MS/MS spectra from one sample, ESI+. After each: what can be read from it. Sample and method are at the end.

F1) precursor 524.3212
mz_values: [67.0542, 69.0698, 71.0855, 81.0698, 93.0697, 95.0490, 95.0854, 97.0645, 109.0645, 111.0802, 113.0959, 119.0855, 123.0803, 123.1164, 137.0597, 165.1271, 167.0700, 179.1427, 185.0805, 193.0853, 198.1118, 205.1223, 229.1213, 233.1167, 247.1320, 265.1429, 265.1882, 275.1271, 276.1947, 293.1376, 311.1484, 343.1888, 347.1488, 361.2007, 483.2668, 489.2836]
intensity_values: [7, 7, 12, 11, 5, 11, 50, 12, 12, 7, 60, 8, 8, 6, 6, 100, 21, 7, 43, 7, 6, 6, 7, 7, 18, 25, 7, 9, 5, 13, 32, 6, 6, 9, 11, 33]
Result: Best ion formula, uncertain: C28H46NO8+. This ion alone may not settle the call. (p = 0.67). Retention time: 5.1 min.
Peak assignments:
  67.0542 C5H7+
  69.0698 C5H9+
  71.0855 C5H11+
  81.0698 C6H9+
  93.0697 C7H9+
  95.0490 C6H7O+
  95.0854 C7H11+
  97.0645 C6H9O+
  109.0645 C7H9O+
  111.0802 C7H11O+
  113.0959 C7H13O+
  119.0855 C9H11+
  123.0803 C8H11O+
  123.1164 C9H15+
  137.0597 C8H9O2+
  165.1271 C11H17O+
  167.0700 C9H11O3+
  179.1427 C12H19O+
  185.0805 C9H13O4+
  193.0853 C11H13O3+
  198.1118 C10H16NO3+
  205.1223 C13H17O2+
  229.1213 C15H17O2+
  233.1167 C14H17O3+
  247.1320 C15H19O3+
  265.1429 C15H21O4+
  275.1271 C16H19O4+
  276.1947 C17H26NO2+
  293.1376 C16H21O5+
  311.1484 C16H23O6+
  361.2007 C21H29O5+
  489.2836 C28H41O7+ loss of H2O + NH3

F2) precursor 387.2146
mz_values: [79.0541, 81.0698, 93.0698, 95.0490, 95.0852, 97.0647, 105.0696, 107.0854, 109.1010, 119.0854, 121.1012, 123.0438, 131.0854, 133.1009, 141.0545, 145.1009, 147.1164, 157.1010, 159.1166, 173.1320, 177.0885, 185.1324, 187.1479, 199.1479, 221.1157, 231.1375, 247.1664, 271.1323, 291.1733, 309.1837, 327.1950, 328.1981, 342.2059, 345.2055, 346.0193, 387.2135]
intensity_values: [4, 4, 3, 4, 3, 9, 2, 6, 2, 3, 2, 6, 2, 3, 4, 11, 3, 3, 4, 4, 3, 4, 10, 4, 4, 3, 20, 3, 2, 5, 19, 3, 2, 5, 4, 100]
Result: Likely formula C21H32O5 ([M+Na]+, ion C21H32NaO5+). (p = 0.77). Retention time: 5.1 min.
Peak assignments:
  79.0541 C6H7+
  81.0698 C6H9+
  93.0698 C7H9+
  95.0490 C6H7O+
  95.0852 C7H11+
  97.0647 C6H9O+
  105.0696 C8H9+
  107.0854 C8H11+
  109.1010 C8H13+
  119.0854 C9H11+
  123.0438 C7H7O2+
  131.0854 C10H11+
  133.1009 C10H13+
  141.0545 C7H9O3+
  145.1009 C11H13+
  147.1164 C11H15+
  157.1010 C12H13+
  159.1166 C12H15+
  173.1320 C13H17+
  177.0885 C9H14NaO2+
  185.1324 C14H17+
  187.1479 C14H19+
  199.1479 C15H19+
  231.1375 C15H19O2+
  247.1664 C14H24NaO2+
  291.1733 C21H23O+ loss of H9NaO4
  309.1837 C21H25O2+ loss of H7NaO3
  327.1950 C21H27O3+ loss of H5NaO2
  345.2055 C21H29O4+ loss of H3NaO
  387.2135 C21H32NaO5+ (precursor)

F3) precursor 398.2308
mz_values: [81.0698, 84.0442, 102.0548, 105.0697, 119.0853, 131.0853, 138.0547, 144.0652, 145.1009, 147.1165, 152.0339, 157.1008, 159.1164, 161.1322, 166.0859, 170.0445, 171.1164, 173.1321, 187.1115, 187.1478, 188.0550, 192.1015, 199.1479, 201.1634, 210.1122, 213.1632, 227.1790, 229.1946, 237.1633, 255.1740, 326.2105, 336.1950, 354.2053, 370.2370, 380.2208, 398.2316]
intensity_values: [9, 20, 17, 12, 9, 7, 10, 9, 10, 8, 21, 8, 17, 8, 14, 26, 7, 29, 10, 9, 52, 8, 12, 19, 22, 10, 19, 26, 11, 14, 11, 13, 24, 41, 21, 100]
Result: Likely formula C24H31NO4 ([M+H]+, ion C24H32NO4+). (p = 0.90). Retention time: 5.1 min.
Peak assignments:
  81.0698 C6H9+
  84.0442 C4H6NO+
  102.0548 C4H8NO2+
  105.0697 C8H9+
  119.0853 C9H11+
  131.0853 C10H11+
  138.0547 C7H8NO2+
  144.0652 C6H10NO3+
  145.1009 C11H13+
  147.1165 C11H15+
  152.0339 C7H6NO3+
  157.1008 C12H13+
  159.1164 C12H15+
  161.1322 C12H17+
  166.0859 C9H12NO2+
  170.0445 C7H8NO4+
  171.1164 C13H15+
  173.1321 C13H17+
  187.1115 C13H15O+
  187.1478 C14H19+
  192.1015 C11H14NO2+
  199.1479 C15H19+
  201.1634 C15H21+
  210.1122 C11H16NO3+
  213.1632 C16H21+
  227.1790 C17H23+
  229.1946 C17H25+
  237.1633 C18H21+
  255.1740 C18H23O+
  326.2105 C21H28NO2+ loss of C3H4O2
  336.1950 C22H26NO2+ loss of C2H6O2
  354.2053 C22H28NO3+ loss of C2H4O
  370.2370 C23H32NO3+ loss of CO
  380.2208 C24H30NO3+ loss of H2O
  398.2316 C24H32NO4+ (precursor)
Ranked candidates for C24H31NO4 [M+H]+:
  Altercrasin E, CC=CC1C=C2C=CC3CC(C)CCC3C2(C)C(=O)C12C(=O)NC(C(C)O)C2=O 0.15
  CC=CC=CC1C=CC2CC(C)C=CC2C1(C)C(O)=C1C(=O)NC(C(C)O)C1=O (in silico) 0.10
  other 0.75

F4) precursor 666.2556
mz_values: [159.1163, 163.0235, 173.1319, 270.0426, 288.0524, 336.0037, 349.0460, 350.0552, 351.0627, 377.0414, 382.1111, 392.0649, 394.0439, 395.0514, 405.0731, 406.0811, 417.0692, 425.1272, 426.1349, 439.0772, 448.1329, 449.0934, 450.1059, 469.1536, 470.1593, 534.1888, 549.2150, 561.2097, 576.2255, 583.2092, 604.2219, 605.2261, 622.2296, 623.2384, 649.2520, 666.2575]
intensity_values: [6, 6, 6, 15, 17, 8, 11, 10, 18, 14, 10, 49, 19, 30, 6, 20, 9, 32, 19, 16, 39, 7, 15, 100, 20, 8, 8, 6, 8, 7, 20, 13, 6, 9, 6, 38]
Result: Fragments with one fitting formula: 173.1319 C13H17+, 159.1163 C12H15+. Retention time: 5.1 min.

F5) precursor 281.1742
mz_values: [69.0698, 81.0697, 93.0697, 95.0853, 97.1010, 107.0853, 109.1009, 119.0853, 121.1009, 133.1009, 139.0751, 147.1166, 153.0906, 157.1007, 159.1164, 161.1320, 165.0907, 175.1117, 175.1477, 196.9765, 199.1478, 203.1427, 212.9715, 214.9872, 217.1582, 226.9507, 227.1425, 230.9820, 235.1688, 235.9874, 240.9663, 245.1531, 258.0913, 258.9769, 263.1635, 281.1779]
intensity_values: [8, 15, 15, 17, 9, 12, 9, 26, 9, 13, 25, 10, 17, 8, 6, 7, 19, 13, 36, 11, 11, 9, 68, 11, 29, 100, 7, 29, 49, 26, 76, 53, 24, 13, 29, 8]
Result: Likely formula C16H24O4 ([M+H]+, ion C16H25O4+). (p = 0.84). Retention time: 5.1 min.
Peak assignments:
  69.0698 C5H9+
  81.0697 C6H9+
  93.0697 C7H9+
  95.0853 C7H11+
  97.1010 C7H13+
  107.0853 C8H11+
  109.1009 C8H13+
  119.0853 C9H11+
  133.1009 C10H13+
  139.0751 C8H11O2+
  147.1166 C11H15+
  153.0906 C9H13O2+
  159.1164 C12H15+
  161.1320 C12H17+
  165.0907 C10H13O2+
  175.1117 C12H15O+
  175.1477 C13H19+
  199.1478 C15H19+ loss of CH6O4
  203.1427 C14H19O+ loss of C2H6O3
  217.1582 C15H21O+ loss of CH2O2 + H2O
  227.1425 C16H19O+ loss of 3 H2O
  235.1688 C15H23O2+ loss of CH2O2
  245.1531 C16H21O2+ loss of 2 H2O
  263.1635 C16H23O3+ loss of H2O

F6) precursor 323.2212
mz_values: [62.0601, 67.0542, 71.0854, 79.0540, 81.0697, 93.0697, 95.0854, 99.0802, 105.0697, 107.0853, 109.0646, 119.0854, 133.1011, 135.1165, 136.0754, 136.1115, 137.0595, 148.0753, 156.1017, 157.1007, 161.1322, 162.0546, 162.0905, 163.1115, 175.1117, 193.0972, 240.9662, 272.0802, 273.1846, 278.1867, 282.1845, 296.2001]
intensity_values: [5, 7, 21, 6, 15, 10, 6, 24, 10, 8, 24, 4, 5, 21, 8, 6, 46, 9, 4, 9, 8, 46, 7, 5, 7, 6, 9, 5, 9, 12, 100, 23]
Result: Composition C19H31O4+; not identified further. A better scan would help confirm this. (p = 0.94). Retention time: 5.2 min.
Peak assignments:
  67.0542 C5H7+
  71.0854 C5H11+
  79.0540 C6H7+
  81.0697 C6H9+
  93.0697 C7H9+
  95.0854 C7H11+
  99.0802 C6H11O+
  105.0697 C8H9+
  107.0853 C8H11+
  109.0646 C7H9O+
  119.0854 C9H11+
  133.1011 C10H13+
  135.1165 C10H15+
  137.0595 C8H9O2+
  157.1007 C12H13+
  161.1322 C12H17+
  163.1115 C11H15O+
  175.1117 C12H15O+
  273.1846 C18H25O2+ loss of CH6O2
  278.1867 C17H26O3+•

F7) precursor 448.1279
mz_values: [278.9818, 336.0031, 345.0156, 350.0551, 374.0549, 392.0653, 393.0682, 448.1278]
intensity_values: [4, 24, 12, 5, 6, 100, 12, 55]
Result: Likely metal adduct ion. (p = 0.50). Retention time: 5.2 min.

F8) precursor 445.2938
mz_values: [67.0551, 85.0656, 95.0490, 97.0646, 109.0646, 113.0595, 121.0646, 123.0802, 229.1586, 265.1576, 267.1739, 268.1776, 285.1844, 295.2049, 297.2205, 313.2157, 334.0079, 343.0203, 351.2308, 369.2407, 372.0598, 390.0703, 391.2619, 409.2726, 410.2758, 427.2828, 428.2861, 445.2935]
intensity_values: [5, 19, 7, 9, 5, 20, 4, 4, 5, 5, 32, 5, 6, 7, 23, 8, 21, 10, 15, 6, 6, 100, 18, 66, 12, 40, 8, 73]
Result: Likely formula C27H40O5 ([M+H]+, ion C27H41O5+). (p = 0.81). Retention time: 5.2 min.
Peak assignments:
  67.0551 C5H7+
  85.0656 C5H9O+
  95.0490 C6H7O+
  97.0646 C6H9O+
  109.0646 C7H9O+
  113.0595 C6H9O2+
  121.0646 C8H9O+
  123.0802 C8H11O+
  229.1586 C16H21O+
  267.1739 C19H23O+
  285.1844 C19H25O2+
  295.2049 C21H27O+
  297.2205 C21H29O+
  313.2157 C21H29O2+
  351.2308 C24H31O2+ loss of C3H10O3
  369.2407 C24H33O3+ loss of C3H8O2
  391.2619 C27H35O2+ loss of 3 H2O
  409.2726 C27H37O3+ loss of 2 H2O
  427.2828 C27H39O4+ loss of H2O
  445.2935 C27H41O5+ (precursor)

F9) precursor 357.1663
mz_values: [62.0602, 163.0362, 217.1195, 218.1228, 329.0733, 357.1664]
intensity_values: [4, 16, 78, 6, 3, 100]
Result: Likely formula C19H26O5 ([M+Na]+, ion C19H26NaO5+). (p = 0.89). Retention time: 5.2 min.
Peak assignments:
  163.0362 C7H8NaO3+
  217.1195 C12H18NaO2+
  357.1664 C19H26NaO5+ (precursor)

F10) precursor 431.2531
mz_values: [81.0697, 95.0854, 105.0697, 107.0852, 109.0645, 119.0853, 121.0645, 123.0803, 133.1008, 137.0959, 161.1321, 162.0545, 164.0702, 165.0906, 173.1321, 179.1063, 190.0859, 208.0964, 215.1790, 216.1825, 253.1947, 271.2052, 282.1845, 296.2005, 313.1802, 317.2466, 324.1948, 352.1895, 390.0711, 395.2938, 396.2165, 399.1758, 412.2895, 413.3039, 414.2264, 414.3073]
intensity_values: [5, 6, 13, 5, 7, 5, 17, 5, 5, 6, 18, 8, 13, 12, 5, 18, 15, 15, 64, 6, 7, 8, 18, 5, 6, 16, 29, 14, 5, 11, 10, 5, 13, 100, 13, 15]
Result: Likely formula C24H31NO5 ([M+NH4]+, ion C24H35N2O5+). (p = 0.80). Retention time: 5.2 min.
Peak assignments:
  81.0697 C6H9+
  95.0854 C7H11+
  105.0697 C8H9+
  107.0852 C8H11+
  109.0645 C7H9O+
  119.0853 C9H11+
  121.0645 C8H9O+
  123.0803 C8H11O+
  133.1008 C10H13+
  137.0959 C9H13O+
  161.1321 C12H17+
  162.0545 C9H8NO2+
  164.0702 C9H10NO2+
  165.0906 C10H13O2+
  173.1321 C13H17+
  179.1063 C11H15O2+
  190.0859 C11H12NO2+
  208.0964 C11H14NO3+
  215.1790 C16H23+
  253.1947 C19H25+
  271.2052 C19H27O+
  282.1845 C19H24NO+
  296.2005 C20H26NO+
  313.1802 C20H25O3+
  317.2466 C21H33O2+
  324.1948 C21H26NO2+
  352.1895 C22H26NO3+ loss of C2H9NO2
  396.2165 C24H30NO4+ loss of H2O + NH3
  414.2264 C24H32NO5+ loss of NH3

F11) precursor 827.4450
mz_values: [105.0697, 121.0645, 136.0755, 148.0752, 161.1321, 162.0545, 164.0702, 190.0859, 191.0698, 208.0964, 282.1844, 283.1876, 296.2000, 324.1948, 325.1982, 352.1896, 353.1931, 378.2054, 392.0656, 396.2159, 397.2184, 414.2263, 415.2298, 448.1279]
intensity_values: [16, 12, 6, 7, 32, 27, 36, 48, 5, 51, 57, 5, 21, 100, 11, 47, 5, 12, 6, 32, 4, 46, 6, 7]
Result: Best ion formula, uncertain: C48H63N2O10+. (p = 0.77). Retention time: 5.2 min.
Peak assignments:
  105.0697 C8H9+
  121.0645 C8H9O+
  136.0755 C8H10NO+
  148.0752 C9H10NO+
  161.1321 C12H17+
  162.0545 C9H8NO2+
  164.0702 C9H10NO2+
  190.0859 C11H12NO2+
  191.0698 C11H11O3+
  208.0964 C11H14NO3+
  282.1844 C19H24NO+
  296.2000 C20H26NO+
  324.1948 C21H26NO2+
  352.1896 C22H26NO3+
  378.2054 C24H28NO3+
  396.2159 C24H30NO4+
  414.2263 C24H32NO5+

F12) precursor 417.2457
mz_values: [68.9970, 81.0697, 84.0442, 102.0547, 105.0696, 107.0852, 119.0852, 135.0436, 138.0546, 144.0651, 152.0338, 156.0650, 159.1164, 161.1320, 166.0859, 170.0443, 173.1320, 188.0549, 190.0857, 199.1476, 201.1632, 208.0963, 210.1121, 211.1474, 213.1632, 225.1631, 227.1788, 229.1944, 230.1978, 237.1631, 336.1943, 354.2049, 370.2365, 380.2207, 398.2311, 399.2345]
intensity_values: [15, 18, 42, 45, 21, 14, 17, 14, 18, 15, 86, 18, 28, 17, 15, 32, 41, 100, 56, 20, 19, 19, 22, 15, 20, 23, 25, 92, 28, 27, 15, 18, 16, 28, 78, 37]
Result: Best ion formula, uncertain: C24H34NO5+. The selected precursor is its M+1 isotope peak. (p = 0.58). Retention time: 5.3 min.

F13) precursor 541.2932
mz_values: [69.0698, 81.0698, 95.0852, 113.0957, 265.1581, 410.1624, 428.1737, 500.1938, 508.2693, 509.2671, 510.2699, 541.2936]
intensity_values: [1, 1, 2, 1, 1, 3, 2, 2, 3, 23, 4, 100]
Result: Formula candidates: C27H45N2O7S+ (score 0.34, explains 77%). Precursor loses CH4O to 509.2671. Fragments with one fitting formula: 95.0852 C7H11+. Retention time: 5.3 min.

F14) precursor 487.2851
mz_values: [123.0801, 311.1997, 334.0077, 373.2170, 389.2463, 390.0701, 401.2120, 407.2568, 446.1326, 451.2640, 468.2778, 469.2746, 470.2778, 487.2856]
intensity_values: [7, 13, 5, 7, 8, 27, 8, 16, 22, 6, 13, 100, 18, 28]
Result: Precursor loses H2O to 469.2746. Fragments with one fitting formula: 123.0801 C8H11O+. Retention time: 5.3 min.

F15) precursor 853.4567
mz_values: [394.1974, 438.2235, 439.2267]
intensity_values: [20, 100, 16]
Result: Best ion formula, uncertain: C48H66N2NaO10+. This ion alone may not settle the call. (p = 0.52). Retention time: 5.3 min.
Peak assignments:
  394.1974 C22H29NNaO4+
  438.2235 C24H33NNaO5+

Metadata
Organism or sample type: Alternaria
Mass spectrometer: Q Exactive
Material: fungal culture extract
Method: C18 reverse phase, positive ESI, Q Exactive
Extract: ethyl acetate
Time: 3 weeks
Data set: Chemical and Genetic Fungal Diversity
